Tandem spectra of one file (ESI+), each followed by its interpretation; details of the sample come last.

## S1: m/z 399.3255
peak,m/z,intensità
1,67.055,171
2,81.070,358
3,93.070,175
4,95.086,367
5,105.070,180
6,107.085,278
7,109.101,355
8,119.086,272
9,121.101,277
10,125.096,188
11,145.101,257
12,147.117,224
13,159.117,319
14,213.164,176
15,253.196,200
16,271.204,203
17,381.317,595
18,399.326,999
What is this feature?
The ion is C27H43O2+. Class: Steroids and steroid derivatives. Retention time: 272 s.
Fragment ions: 399.326 C27H43O2+ (precursor); 271.204 C19H27O+; 213.164 C16H21+; 159.117 C12H15+; 147.117 C11H15+; 145.101 C11H13+; 125.096 C8H13O+; 121.101 C9H13+; 119.086 C9H11+; 109.101 C8H13+; 107.085 C8H11+; 105.070 C8H9+; 95.086 C7H11+; 93.070 C7H9+; 81.070 C6H9+; 67.055 C5H7+

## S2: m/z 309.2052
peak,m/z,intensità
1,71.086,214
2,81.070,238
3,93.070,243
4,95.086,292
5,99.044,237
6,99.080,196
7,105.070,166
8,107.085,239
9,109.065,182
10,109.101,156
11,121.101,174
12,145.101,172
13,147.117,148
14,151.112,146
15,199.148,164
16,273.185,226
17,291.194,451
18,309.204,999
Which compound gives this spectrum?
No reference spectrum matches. Formula: undetermined. Precursor loses H2O to 291.194, 2 H2O to 273.185. Small ions: 151.112 C10H15O+, 145.101 C11H13+, 121.101 C9H13+, 109.101 C8H13+, 109.065 C7H9O+, 107.085 C8H11+, 105.070 C8H9+, 99.080 C6H11O+, 99.044 C5H7O2+, 95.086 C7H11+, 93.070 C7H9+, 81.070 C6H9+, 71.086 C5H11+. Retention time: 267 s.

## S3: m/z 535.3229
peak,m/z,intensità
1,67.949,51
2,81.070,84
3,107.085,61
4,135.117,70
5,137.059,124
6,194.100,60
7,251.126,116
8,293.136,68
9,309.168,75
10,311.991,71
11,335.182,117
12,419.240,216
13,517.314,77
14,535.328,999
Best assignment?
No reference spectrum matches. Candidate ion formulas, none certain: C28H48NaO8+, score 0.62. Top candidate: [M+Na]+ of C28H48O8. Assuming C28H48NaO8+: fragments: 517.314 C28H46NaO7+, 419.240 C22H36NaO6+, 335.182 C17H28NaO5+, 293.136 C14H22NaO5+, 251.126 C12H20NaO4+, 137.059 C8H9O2+, 135.117 C10H15+, 107.085 C8H11+, 81.070 C6H9+. Retention time: 268 s.

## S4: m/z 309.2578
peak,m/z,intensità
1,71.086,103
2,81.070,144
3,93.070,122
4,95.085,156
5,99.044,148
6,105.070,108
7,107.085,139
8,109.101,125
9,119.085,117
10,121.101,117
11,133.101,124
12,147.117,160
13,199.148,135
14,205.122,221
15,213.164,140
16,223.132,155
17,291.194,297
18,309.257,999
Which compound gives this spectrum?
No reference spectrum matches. Formula: undetermined. Small ions: 147.117 C11H15+, 133.101 C10H13+, 121.101 C9H13+, 119.085 C9H11+, 109.101 C8H13+, 107.085 C8H11+, 105.070 C8H9+, 99.044 C5H7O2+, 95.085 C7H11+, 93.070 C7H9+, 81.070 C6H9+, 71.086 C5H11+. Retention time: 262 s.

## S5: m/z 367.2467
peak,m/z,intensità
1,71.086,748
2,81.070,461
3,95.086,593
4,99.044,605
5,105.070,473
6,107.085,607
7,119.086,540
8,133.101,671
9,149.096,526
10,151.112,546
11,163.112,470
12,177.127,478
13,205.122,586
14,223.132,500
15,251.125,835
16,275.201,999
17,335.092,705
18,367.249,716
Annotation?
Ion formula probably C21H35O5+. A better scan would help confirm this. Retention time: 271 s.
Fragment ions: 367.249 C21H35O5+ (precursor); 275.201 C18H27O2+ (C3H8O3 lost); 223.132 C13H19O3+; 205.122 C13H17O2+; 177.127 C12H17O+; 163.112 C11H15O+; 151.112 C10H15O+; 149.096 C10H13O+; 133.101 C10H13+; 119.086 C9H11+; 107.085 C8H11+; 105.070 C8H9+; 99.044 C5H7O2+; 95.086 C7H11+; 81.070 C6H9+; 71.086 C5H11+

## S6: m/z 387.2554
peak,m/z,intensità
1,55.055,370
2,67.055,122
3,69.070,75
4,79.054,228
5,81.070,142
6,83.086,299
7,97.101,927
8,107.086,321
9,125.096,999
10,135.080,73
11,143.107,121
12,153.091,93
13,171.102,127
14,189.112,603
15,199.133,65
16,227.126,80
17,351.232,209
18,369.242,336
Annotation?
Ion formula probably C24H35O4+. Retention time: 263 s.
Fragment ions: 369.242 C24H33O3+ (H2O lost); 351.232 C24H31O2+ (2 H2O lost); 199.133 C11H19O3+; 189.112 C9H17O4+; 171.102 C9H15O3+; 153.091 C9H13O2+; 143.107 C8H15O2+; 135.080 C9H11O+; 125.096 C8H13O+; 107.086 C8H11+; 97.101 C7H13+; 83.086 C6H11+; 81.070 C6H9+; 79.054 C6H7+; 69.070 C5H9+; 67.055 C5H7+; 55.055 C4H7+

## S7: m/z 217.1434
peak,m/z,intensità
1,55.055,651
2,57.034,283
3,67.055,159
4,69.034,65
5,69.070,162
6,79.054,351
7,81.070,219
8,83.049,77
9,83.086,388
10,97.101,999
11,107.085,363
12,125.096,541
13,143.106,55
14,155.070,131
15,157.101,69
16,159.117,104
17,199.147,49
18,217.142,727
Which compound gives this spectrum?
A weak lead: MG 8:0;O, C11H22O5, [M+H-H2O]+. Retention time: 265 s.
Fragment ions: 217.142 C11H21O4+ (precursor); 155.070 C8H11O3+ (C3H10O lost); 143.106 C8H15O2+ (C3H6O2 lost); 125.096 C8H13O+ (C3H8O3 lost); 107.085 C8H11+; 97.101 C7H13+; 83.086 C6H11+; 83.049 C5H7O+; 81.070 C6H9+; 79.054 C6H7+; 69.070 C5H9+; 69.034 C4H5O+; 67.055 C5H7+; 57.034 C3H5O+; 55.055 C4H7+

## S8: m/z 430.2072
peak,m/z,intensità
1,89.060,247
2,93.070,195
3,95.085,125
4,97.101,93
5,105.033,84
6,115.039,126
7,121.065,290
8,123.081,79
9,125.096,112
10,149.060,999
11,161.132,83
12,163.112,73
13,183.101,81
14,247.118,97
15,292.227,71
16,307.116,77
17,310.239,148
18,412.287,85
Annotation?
Ion formula probably C20H32NO9+. A better scan would help confirm this. Retention time: 274 s.
Fragment ions: 247.118 C11H19O6+; 183.101 C10H15O3+; 163.112 C11H15O+; 161.132 C12H17+; 149.060 C9H9O2+; 125.096 C8H13O+; 123.081 C8H11O+; 121.065 C8H9O+; 115.039 C5H7O3+; 105.033 C7H5O+; 97.101 C7H13+; 95.085 C7H11+; 93.070 C7H9+; 89.060 C4H9O2+

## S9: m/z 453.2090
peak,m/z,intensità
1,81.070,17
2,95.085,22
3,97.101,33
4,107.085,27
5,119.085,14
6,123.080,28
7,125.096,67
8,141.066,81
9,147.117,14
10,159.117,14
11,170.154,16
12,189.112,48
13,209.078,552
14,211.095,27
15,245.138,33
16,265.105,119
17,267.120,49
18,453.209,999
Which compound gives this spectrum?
C21H34NaO9+; most likely C21H34O9 as [M+Na]+. No structure assigned. Retention time: 261 s.
Fragment ions: 453.209 C21H34NaO9+ (precursor); 267.120 C12H20NaO5+; 265.105 C12H18NaO5+; 245.138 C12H21O5+; 211.095 C9H16NaO4+; 209.078 C9H14NaO4+; 189.112 C9H17O4+; 125.096 C8H13O+; 123.080 C8H11O+; 107.085 C8H11+; 97.101 C7H13+

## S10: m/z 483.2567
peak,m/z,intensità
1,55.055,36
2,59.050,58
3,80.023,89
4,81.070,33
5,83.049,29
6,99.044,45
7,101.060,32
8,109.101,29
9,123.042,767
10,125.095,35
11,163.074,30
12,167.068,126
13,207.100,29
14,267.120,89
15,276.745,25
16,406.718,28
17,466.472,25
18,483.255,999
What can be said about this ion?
Ion formula probably C23H40NaO9+. This ion alone may not settle the call. Retention time: 269 s.
Fragment ions: 483.255 C23H40NaO9+ (precursor); 267.120 C12H20NaO5+; 167.068 C7H12NaO3+; 125.095 C8H13O+; 123.042 C5H8NaO2+; 101.060 C5H9O2+; 99.044 C5H7O2+; 81.070 C6H9+; 59.050 C3H7O+; 55.055 C4H7+

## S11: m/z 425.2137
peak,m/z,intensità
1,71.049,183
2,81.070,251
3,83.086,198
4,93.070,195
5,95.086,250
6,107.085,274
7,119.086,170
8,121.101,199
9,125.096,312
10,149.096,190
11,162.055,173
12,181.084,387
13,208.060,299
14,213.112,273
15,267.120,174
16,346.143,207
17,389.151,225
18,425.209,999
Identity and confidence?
Possibly a dimer of the ion at 213.112. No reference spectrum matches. Formula: undetermined. Small ions: 149.096 C10H13O+, 125.096 C8H13O+, 121.101 C9H13+, 119.086 C9H11+, 107.085 C8H11+, 95.086 C7H11+, 93.070 C7H9+, 83.086 C6H11+, 81.070 C6H9+, 71.049 C4H7O+. Retention time: 269 s.

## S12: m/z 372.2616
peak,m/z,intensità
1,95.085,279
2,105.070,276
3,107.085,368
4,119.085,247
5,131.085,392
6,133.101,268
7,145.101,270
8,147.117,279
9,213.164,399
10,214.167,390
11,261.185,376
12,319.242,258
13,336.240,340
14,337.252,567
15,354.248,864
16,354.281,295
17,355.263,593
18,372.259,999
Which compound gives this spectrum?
Ion formula probably C24H35O3+. The selected precursor is its M+1 isotope peak. Retention time: 273 s.

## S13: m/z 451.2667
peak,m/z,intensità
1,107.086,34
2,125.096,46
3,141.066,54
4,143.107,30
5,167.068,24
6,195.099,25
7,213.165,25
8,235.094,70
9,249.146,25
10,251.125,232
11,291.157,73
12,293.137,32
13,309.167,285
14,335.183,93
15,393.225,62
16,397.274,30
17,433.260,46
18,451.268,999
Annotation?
C23H40NaO7+; most likely C23H40O7 as [M+Na]+. No structure assigned. A better scan would help confirm this. Retention time: 262 s.
Fragment ions: 451.268 C23H40NaO7+ (precursor); 393.225 C20H34NaO6+ (C3H6O lost); 335.183 C17H28NaO5+; 309.167 C15H26NaO5+; 291.157 C15H24NaO4+; 251.125 C12H20NaO4+; 249.146 C13H22NaO3+; 235.094 C11H16NaO4+; 195.099 C9H16NaO3+; 167.068 C7H12NaO3+; 143.107 C8H15O2+; 125.096 C8H13O+; 107.086 C8H11+

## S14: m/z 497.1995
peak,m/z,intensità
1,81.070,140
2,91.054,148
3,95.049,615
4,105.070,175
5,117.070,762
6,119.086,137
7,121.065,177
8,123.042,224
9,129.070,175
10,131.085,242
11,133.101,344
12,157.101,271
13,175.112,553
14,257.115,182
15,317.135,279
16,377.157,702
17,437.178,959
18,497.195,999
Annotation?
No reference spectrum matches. Candidate ion formulas, none certain: C22H34NaO11+, score 0.33. Precursor loses C2H4O2 to 437.178, C6H12O6 to 317.135. Small ions: 157.101 C12H13+, 133.101 C10H13+, 131.085 C10H11+, 129.070 C10H9+, 121.065 C8H9O+, 119.086 C9H11+, 117.070 C9H9+, 105.070 C8H9+, 95.049 C6H7O+, 91.054 C7H7+, 81.070 C6H9+. Retention time: 270 s.

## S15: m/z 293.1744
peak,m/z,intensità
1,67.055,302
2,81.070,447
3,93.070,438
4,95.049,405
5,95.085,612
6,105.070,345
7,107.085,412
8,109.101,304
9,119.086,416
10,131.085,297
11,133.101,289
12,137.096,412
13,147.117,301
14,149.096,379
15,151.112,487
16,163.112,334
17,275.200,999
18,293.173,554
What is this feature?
C17H25O4+; most likely C17H24O4 as [M+H]+. No structure assigned. A better scan would help confirm this. Retention time: 271 s.
Fragment ions: 293.173 C17H25O4+ (precursor); 163.112 C11H15O+; 151.112 C10H15O+; 149.096 C10H13O+; 147.117 C11H15+; 137.096 C9H13O+; 133.101 C10H13+; 131.085 C10H11+; 119.086 C9H11+; 109.101 C8H13+; 107.085 C8H11+; 105.070 C8H9+; 95.085 C7H11+; 95.049 C6H7O+; 93.070 C7H9+; 81.070 C6H9+; 67.055 C5H7+

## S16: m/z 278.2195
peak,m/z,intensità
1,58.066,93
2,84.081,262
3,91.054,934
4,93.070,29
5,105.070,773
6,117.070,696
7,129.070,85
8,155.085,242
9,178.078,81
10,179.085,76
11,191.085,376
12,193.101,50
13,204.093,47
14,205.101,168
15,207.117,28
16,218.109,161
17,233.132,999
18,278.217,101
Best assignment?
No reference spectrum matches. Formula: undetermined. Small ions: 84.081 C5H10N+, 58.066 C3H8N+. Retention time: 267 s.

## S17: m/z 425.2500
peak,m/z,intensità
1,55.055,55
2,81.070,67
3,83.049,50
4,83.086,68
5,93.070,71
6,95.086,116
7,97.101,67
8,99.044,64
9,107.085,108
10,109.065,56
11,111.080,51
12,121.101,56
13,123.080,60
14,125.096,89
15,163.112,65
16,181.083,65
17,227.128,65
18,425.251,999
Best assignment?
Ion formula probably C21H38NaO7+. A better scan would help confirm this. Retention time: 270 s.
Fragment ions: 425.251 C21H38NaO7+ (precursor); 227.128 C12H19O4+; 181.083 C8H14NaO3+; 163.112 C11H15O+; 125.096 C8H13O+; 123.080 C8H11O+; 121.101 C9H13+; 111.080 C7H11O+; 109.065 C7H9O+; 107.085 C8H11+; 99.044 C5H7O2+; 97.101 C7H13+; 95.086 C7H11+; 93.070 C7H9+; 83.086 C6H11+; 83.049 C5H7O+; 81.070 C6H9+; 55.055 C4H7+

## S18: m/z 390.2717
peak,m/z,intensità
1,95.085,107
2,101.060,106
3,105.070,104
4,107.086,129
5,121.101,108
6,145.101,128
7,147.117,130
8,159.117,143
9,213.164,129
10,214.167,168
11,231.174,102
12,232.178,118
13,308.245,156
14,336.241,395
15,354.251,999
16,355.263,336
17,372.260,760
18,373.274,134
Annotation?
The ion is C24H37O4+. The selected precursor is its M+1 isotope peak. Retention time: 261 s.

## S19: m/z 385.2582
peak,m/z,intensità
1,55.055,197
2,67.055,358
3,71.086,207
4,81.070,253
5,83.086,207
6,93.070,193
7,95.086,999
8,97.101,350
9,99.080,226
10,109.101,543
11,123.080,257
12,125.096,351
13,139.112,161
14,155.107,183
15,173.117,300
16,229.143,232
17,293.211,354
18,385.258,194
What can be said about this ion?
Ion formula probably C21H37O6+. Retention time: 267 s.
Fragment ions: 385.258 C21H37O6+ (precursor); 293.211 C18H29O3+ (C3H8O3 lost); 229.143 C12H21O4+; 173.117 C9H17O3+; 155.107 C9H15O2+; 139.112 C9H15O+; 125.096 C8H13O+; 123.080 C8H11O+; 109.101 C8H13+; 99.080 C6H11O+; 97.101 C7H13+; 95.086 C7H11+; 93.070 C7H9+; 83.086 C6H11+; 81.070 C6H9+; 71.086 C5H11+; 67.055 C5H7+; 55.055 C4H7+

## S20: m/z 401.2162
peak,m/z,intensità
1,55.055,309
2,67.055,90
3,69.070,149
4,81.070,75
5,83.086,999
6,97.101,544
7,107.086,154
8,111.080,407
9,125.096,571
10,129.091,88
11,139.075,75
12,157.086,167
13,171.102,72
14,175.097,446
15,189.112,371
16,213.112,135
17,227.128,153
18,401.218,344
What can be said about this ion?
Ion formula probably C20H33O8+. Retention time: 262 s.
Fragment ions: 401.218 C20H33O8+ (precursor); 227.128 C12H19O4+; 213.112 C11H17O4+; 189.112 C9H17O4+; 175.097 C8H15O4+; 171.102 C9H15O3+; 157.086 C8H13O3+; 139.075 C8H11O2+; 129.091 C7H13O2+; 125.096 C8H13O+; 111.080 C7H11O+; 107.086 C8H11+; 97.101 C7H13+; 83.086 C6H11+; 81.070 C6H9+; 69.070 C5H9+; 67.055 C5H7+; 55.055 C4H7+

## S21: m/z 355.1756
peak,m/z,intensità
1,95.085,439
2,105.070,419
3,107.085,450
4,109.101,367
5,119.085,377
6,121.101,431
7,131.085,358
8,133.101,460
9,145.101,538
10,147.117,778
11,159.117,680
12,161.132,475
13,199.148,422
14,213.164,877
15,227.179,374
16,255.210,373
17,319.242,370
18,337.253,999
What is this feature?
C18H27O7+; most likely C18H26O7 as [M+H]+. No structure assigned. A better scan would help confirm this. Retention time: 269 s.
Fragment ions: 213.164 C16H21+; 199.148 C15H19+; 161.132 C12H17+; 159.117 C12H15+; 147.117 C11H15+; 145.101 C11H13+; 133.101 C10H13+; 131.085 C10H11+; 121.101 C9H13+; 119.085 C9H11+; 109.101 C8H13+; 107.085 C8H11+; 105.070 C8H9+; 95.085 C7H11+

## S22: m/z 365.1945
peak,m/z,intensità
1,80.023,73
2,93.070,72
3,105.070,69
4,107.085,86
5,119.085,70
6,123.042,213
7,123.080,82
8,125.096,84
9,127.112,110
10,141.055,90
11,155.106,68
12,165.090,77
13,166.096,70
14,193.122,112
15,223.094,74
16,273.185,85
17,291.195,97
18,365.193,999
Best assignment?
Ion formula probably C18H30NaO6+. Retention time: 268 s.
Fragment ions: 365.193 C18H30NaO6+ (precursor); 291.195 C18H27O3+ (H3NaO3 lost); 273.185 C18H25O2+ (H5NaO4 lost); 223.094 C10H16NaO4+; 193.122 C12H17O2+; 165.090 C10H13O2+; 155.106 C9H15O2+; 141.055 C7H9O3+; 127.112 C8H15O+; 125.096 C8H13O+; 123.080 C8H11O+; 123.042 C5H8NaO2+; 119.085 C9H11+; 107.085 C8H11+; 105.070 C8H9+; 93.070 C7H9+

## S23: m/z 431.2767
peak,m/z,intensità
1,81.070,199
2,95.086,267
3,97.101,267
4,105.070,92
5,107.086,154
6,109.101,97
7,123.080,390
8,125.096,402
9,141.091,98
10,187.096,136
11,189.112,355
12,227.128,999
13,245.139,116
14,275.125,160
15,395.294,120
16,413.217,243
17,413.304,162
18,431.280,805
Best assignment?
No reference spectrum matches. Candidate ion formulas, none certain: C24H40NaO5+, score 0.35. Small ions: 141.091 C8H13O2+, 125.096 C8H13O+, 123.080 C8H11O+, 109.101 C8H13+, 107.086 C8H11+, 105.070 C8H9+, 97.101 C7H13+, 95.086 C7H11+, 81.070 C6H9+. Retention time: 264 s.

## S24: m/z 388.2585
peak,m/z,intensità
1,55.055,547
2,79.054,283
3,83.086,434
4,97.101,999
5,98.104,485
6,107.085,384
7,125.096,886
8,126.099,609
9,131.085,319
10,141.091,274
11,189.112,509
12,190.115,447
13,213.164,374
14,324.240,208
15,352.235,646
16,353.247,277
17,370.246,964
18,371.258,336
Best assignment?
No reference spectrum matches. Formula: undetermined. Small ions: 141.091 C8H13O2+, 131.085 C10H11+, 125.096 C8H13O+, 107.085 C8H11+, 97.101 C7H13+, 83.086 C6H11+, 79.054 C6H7+, 55.055 C4H7+. Retention time: 265 s.

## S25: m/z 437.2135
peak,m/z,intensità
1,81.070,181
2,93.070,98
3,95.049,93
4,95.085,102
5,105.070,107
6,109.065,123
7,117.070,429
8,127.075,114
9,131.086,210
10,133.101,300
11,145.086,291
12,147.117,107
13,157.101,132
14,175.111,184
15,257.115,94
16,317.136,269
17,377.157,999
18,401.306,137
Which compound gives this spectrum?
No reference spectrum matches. Candidate ion formulas, none certain: C21H34NaO8+, score 0.11. Small ions: 157.101 C12H13+, 147.117 C11H15+, 145.086 C7H13O3+, 133.101 C10H13+, 131.086 C10H11+, 127.075 C7H11O2+, 117.070 C9H9+, 109.065 C7H9O+, 105.070 C8H9+, 95.085 C7H11+, 95.049 C6H7O+, 93.070 C7H9+, 81.070 C6H9+. Retention time: 268 s.

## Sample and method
Source given for the study: environmental samples
Mass spectrometer: Q Exactive
Preparation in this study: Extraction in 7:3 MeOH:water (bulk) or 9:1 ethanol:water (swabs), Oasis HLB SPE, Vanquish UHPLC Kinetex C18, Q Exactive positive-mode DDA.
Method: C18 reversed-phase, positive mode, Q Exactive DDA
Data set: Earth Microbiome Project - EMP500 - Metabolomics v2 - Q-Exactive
